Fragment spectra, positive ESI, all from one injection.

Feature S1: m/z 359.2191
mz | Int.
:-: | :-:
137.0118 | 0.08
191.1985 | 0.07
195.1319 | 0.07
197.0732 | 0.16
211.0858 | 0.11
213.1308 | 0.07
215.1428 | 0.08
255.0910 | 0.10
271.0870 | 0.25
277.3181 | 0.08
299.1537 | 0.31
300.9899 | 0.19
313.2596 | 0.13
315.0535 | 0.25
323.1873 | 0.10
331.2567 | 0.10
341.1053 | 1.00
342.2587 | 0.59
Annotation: Ion formula probably C17H31N2O6+. This ion alone may not settle the call. Much of the strong signal is not assigned to this ion. RT = 1.4 min

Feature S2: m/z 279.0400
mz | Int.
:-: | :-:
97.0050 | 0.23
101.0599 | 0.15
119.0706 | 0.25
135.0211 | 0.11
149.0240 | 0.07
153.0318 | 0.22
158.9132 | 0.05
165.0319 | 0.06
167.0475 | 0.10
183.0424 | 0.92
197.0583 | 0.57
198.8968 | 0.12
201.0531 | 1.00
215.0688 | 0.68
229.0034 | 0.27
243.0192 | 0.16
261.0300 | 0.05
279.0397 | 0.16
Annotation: Neutral losses: 2 H2O to 243.0192. Low-mass fragments fit 119.0706 C5H11O3+. Ranked ion formulas (unconfirmed): C12H13ClNaO4+, score 0.13. RT = 2.2 min

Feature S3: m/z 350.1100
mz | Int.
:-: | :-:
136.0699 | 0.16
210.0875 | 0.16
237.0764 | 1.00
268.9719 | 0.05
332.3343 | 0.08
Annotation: Unassigned. RT = 2.6 min

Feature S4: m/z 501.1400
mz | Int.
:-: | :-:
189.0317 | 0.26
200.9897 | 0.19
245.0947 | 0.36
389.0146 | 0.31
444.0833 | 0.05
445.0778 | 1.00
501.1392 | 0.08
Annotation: Neutral losses: C4H8 to 445.0778. Ranked ion formulas (unconfirmed): C22H27N2NaO8P+, score 0.12. RT = 3.5 min

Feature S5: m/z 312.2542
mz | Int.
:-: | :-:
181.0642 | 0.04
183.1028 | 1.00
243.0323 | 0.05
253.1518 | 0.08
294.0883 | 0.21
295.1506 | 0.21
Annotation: Ion formula probably C18H34NO3+. Confidence 0.83. RT = 3.7 min

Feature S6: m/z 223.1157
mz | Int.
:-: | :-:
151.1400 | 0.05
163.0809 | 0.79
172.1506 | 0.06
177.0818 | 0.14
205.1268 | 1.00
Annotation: Composition C13H19OS+; not identified further. This scan alone may not settle the call. Much of the strong signal is not assigned to this ion. RT = 3.9 min

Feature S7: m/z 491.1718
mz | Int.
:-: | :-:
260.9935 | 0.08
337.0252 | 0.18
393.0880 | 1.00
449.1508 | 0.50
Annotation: No confident match or formula. RT = 4.0 min

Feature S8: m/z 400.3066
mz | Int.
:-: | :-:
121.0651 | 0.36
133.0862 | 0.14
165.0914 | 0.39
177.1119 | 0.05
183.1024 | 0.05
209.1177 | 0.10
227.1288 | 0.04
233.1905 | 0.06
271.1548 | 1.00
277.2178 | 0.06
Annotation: Fragment formulas: 271.1548 C14H23O5+, 165.0914 C10H13O2+, 121.0651 C8H9O+. Tentatively Triton X-45(n=4), CC(C)(C)CC(C)(C)c1ccc(OCCOCCOCCOCCO)cc1 or a related isomer (C22H38O5, [M+NH4]+). Confidence 0.52. RT = 4.0 min.
Candidates for C22H38O5 [M+NH4]+, with the chance of each: Triton X-45(n=4), CC(C)(C)CC(C)(C)c1ccc(OCCOCCOCCOCCO)cc1 (43%) | CCCCCC(C)(C)c1ccc(OCCOCCOCCOCCO)cc1 (4%) | something else (53%)

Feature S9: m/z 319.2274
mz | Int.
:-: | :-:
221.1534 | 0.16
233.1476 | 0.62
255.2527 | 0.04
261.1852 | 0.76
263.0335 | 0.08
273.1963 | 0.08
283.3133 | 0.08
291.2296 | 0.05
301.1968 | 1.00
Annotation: Ion formula probably C20H31O3+. This scan alone may not settle the call. Much of the strong signal is not assigned to this ion. RT = 4.9 min

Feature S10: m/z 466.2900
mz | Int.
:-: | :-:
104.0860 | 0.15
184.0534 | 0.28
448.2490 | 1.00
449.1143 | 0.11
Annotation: Ion formula probably C22H45NO7P+. This scan alone may not settle the call. Much of the strong signal is not assigned to this ion. RT = 5.1 min

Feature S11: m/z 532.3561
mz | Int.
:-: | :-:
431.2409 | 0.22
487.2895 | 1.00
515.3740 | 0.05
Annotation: Ranked ion formulas (unconfirmed): C38H46NO+, score 0.21. RT = 5.7 min

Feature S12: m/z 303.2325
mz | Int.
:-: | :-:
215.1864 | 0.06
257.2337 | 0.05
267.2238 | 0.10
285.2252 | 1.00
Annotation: Ion formula probably C20H31O2+. RT = 5.9 min

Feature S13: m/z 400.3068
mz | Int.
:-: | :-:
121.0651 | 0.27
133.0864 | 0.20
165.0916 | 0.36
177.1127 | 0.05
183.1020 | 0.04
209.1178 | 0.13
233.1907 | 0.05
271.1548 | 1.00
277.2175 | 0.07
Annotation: Main product ions: 271.1548 C14H23O5+, 165.0916 C10H13O2+, 121.0651 C8H9O+. [M+NH4]+ of C22H38O5; best candidate, uncertain: Triton X-45(n=4), CC(C)(C)CC(C)(C)c1ccc(OCCOCCOCCOCCO)cc1. Confidence 0.62. RT = 6.1 min.
Candidates for C22H38O5 [M+NH4]+, with the chance of each: Triton X-45(n=4), CC(C)(C)CC(C)(C)c1ccc(OCCOCCOCCOCCO)cc1 (62%) | CCCCCC(C)(C)c1ccc(OCCOCCOCCOCCO)cc1 (4%) | something else (34%)

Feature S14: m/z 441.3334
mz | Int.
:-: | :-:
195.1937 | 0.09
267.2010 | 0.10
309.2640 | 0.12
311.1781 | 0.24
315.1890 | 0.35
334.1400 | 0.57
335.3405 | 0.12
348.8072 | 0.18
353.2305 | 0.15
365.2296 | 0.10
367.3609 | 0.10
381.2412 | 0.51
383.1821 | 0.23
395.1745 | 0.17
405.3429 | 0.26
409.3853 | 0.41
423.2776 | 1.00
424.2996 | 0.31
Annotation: Composition C24H45N2O5+; not identified further. This ion alone may not settle the call. Much of the strong signal is not assigned to this ion. RT = 6.3 min

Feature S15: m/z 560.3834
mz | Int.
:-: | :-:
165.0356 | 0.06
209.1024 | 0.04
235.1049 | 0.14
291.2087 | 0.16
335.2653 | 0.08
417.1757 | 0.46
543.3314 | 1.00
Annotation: Ion formula probably C29H54NO9+. This scan alone may not settle the call. Much of the strong signal is not assigned to this ion. RT = 7.0 min

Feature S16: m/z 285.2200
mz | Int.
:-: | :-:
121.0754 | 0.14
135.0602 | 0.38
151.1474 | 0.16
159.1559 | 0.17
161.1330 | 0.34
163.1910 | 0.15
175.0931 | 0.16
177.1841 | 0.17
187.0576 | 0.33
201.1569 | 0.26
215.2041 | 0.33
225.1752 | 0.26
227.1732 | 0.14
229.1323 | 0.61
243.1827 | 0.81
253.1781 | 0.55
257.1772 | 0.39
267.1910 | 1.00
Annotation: Low-mass fragments fit 161.1330 C12H17+. RT = 7.1 min

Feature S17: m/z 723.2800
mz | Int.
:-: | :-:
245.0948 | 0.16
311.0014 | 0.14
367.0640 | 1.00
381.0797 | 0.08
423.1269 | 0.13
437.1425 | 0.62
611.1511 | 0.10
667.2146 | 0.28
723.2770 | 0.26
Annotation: Neutral losses: C4H8 to 667.2146. Ranked ion formulas (unconfirmed): C42H43O11+, score 0.34; C40H44NaO11+, score 0.17. RT = 7.2 min

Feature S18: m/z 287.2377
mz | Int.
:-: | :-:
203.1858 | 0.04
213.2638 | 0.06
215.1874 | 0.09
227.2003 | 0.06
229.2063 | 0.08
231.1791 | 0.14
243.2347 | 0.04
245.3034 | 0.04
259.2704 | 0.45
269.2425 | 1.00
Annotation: Composition C20H31O+; not identified further. This scan alone may not settle the call. Much of the strong signal is not assigned to this ion. RT = 7.6 min

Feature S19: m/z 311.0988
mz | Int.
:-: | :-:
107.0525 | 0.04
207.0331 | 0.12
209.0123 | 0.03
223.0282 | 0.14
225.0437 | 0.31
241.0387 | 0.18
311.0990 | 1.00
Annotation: Reads as siloxane background ion. Confidence 0.95. RT = 8.2 min

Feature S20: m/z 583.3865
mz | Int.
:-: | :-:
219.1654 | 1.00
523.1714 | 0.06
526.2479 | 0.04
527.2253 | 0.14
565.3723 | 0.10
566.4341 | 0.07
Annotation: Ion formula probably C33H51N4O5+. This ion alone may not settle the call. Much of the strong signal is not assigned to this ion. RT = 8.3 min

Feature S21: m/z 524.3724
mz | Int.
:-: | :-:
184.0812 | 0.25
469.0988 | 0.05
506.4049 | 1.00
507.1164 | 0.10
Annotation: Ion formula probably C26H55NO7P+. This scan alone may not settle the call. Much of the strong signal is not assigned to this ion. RT = 9.1 min

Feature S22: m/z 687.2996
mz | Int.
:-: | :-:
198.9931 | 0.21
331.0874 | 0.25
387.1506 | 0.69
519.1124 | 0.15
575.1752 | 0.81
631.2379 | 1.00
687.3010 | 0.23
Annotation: Neutral losses: C4H8 to 631.2379. Ranked ion formulas (unconfirmed): C29H52O16P+, score 0.33. RT = 9.2 min

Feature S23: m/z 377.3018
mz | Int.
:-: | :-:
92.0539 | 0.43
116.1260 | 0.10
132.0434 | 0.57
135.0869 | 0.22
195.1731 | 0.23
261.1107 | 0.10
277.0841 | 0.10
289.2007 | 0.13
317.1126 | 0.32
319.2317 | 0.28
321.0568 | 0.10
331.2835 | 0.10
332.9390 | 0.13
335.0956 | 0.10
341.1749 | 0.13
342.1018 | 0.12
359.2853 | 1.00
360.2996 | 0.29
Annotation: Ion formula probably C22H42NaO3+. This ion alone may not settle the call. RT = 10.3 min

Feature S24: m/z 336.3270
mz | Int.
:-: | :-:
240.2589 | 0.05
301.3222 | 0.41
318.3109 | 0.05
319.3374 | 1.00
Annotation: Composition C22H42NO+; not identified further. This scan alone may not settle the call. Much of the strong signal is not assigned to this ion. RT = 10.3 min

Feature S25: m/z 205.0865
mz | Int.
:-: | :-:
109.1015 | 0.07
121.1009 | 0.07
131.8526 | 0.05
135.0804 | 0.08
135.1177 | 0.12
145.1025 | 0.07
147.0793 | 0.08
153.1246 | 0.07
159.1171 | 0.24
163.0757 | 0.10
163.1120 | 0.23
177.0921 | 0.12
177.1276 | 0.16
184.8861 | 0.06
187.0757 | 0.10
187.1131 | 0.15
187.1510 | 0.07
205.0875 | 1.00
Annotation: Neutral losses: H2O to 187.0757, CO to 177.0921, C2H2O to 163.0757. Ion formula probably C12H13O3+. This scan alone may not settle the call. RT = 10.4 min

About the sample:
Species: Homo sapiens
Mass spectrometer: LTQ Velos ETD
Sample: clinical group: reference population, no known metabolic disease; material: cerebrospinal fluid; method: LC-MS/MS lipidomics, positive mode
Data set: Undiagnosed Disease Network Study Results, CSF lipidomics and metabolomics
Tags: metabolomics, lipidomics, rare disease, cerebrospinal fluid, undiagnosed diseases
